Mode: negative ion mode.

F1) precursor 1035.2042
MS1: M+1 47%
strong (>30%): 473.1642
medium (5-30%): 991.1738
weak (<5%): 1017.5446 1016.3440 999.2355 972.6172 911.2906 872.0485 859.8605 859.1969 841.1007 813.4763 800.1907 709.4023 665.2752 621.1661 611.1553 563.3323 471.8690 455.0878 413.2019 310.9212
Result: Ion formula probably C48H43O26-. tR 50.5 min. Energy setting: 35.

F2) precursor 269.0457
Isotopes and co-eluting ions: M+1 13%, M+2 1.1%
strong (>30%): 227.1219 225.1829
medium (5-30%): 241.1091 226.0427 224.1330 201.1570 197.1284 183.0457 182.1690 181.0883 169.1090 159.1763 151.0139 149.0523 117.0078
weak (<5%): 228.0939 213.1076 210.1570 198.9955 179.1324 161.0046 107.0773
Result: Ion formula probably C15H9O5-. This scan alone may not settle the call. Much of the strong signal is not assigned to this ion. tR 50.5 min. Energy setting: 35.

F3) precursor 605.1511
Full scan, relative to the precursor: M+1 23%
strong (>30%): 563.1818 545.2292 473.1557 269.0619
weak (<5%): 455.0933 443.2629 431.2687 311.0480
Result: Ion formula probably C28H29O15-. Much of the strong signal is not assigned to this ion. tR 50.5 min. Energy setting: 35.

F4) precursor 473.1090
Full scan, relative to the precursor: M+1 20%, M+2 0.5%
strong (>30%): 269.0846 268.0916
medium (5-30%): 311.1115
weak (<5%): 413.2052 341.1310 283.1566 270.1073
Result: Ion formula probably C23H21O11-. Possibly formed in the source. tR 50.5 min. Energy setting: 35.

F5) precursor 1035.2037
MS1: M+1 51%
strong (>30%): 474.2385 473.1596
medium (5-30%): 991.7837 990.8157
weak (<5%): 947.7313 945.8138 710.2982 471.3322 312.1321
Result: Ion formula probably C48H43O26-. This scan alone may not settle the call. tR 50.5 min. Energy setting: 35.
Fragment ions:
473.1596 = C28H25O7-

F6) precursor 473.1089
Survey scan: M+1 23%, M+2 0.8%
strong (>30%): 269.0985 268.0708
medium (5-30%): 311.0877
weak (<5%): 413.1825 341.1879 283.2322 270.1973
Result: Ion formula probably C23H21O11-. Possibly formed in the source. tR 50.5 min. Energy setting: 35.

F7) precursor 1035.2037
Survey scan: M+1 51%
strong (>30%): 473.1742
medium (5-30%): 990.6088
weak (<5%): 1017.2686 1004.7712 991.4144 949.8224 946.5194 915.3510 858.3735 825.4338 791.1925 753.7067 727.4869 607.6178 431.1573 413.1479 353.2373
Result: Ion formula probably C48H43O26-. tR 50.5 min. Energy setting: 35.
Fragment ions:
473.1742 = C32H25O4-

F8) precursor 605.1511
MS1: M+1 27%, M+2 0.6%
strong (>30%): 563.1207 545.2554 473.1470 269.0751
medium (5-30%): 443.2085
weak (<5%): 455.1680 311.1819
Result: Ion formula probably C28H29O15-. This scan alone may not settle the call. Much of the strong signal is not assigned to this ion. tR 50.4 min. Energy setting: 35.

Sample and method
Listed for the study as a whole: Petroselinum crispum, blank sample
Acquired on: LTQ-FT (Thermo Fisher Scientific)
Run details: treatment: greenhouse grown, 34S labeled; organism: Petroselinum crispum; tissue: shoot; cultivar: Paramount
Project: LC-MS analysis of parsley
Repository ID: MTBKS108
